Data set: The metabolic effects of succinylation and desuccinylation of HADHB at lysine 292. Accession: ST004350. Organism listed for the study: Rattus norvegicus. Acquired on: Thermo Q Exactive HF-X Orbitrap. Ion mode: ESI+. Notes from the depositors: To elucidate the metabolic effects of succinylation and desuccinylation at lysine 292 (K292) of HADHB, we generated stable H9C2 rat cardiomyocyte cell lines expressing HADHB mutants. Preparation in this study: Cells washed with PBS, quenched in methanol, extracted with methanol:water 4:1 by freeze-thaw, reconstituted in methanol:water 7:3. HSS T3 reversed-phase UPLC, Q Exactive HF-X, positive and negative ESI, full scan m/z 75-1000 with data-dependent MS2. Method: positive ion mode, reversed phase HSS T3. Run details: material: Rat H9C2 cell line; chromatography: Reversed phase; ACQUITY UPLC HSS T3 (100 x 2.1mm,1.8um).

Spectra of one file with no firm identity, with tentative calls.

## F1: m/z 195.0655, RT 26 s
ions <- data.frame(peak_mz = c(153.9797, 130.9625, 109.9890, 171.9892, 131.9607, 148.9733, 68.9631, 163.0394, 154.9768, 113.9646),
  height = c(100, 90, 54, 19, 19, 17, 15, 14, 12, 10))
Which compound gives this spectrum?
The ion is C10H11O4+. Some main peaks are unassigned, so the spectrum may be mixed.

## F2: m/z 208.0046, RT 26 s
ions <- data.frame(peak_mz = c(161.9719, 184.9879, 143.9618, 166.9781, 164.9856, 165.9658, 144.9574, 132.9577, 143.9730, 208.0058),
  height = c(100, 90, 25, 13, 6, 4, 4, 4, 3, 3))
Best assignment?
Likely inorganic or metal-containing ion. A better scan would help confirm this. (p = 0.78)

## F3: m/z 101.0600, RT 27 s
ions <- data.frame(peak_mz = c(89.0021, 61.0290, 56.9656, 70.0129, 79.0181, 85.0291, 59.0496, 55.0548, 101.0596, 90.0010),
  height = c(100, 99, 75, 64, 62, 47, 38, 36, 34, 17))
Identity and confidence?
Tentative composition C5H9O2+. The call may need more than this one scan. Some main peaks are unassigned, so the spectrum may be mixed.

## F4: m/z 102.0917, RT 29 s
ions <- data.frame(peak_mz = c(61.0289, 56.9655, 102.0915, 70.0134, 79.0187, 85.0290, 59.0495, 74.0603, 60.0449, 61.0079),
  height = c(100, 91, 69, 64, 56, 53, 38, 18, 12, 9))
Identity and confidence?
Tentative composition C5H12NO+. This ion alone may not settle the call. Some main peaks are unassigned, so the spectrum may be mixed.

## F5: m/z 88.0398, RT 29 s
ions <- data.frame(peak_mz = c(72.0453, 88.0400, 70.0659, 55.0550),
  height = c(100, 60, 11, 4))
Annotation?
The ion is C3H6NO2+.

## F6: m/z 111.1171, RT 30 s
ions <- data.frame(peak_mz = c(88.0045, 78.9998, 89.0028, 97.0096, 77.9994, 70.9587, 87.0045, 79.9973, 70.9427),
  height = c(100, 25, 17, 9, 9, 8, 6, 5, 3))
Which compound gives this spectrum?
Tentative composition C8H15+. The call may need more than this one scan. Some main peaks are unassigned, so the spectrum may be mixed.

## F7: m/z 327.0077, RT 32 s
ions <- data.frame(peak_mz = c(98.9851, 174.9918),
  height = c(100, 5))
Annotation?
Tentative composition C9H19Cl3O4P+.

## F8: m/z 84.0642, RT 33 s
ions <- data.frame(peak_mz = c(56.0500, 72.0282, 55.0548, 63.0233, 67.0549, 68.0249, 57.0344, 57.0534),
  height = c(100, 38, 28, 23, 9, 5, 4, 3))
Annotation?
Formula: undetermined. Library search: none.
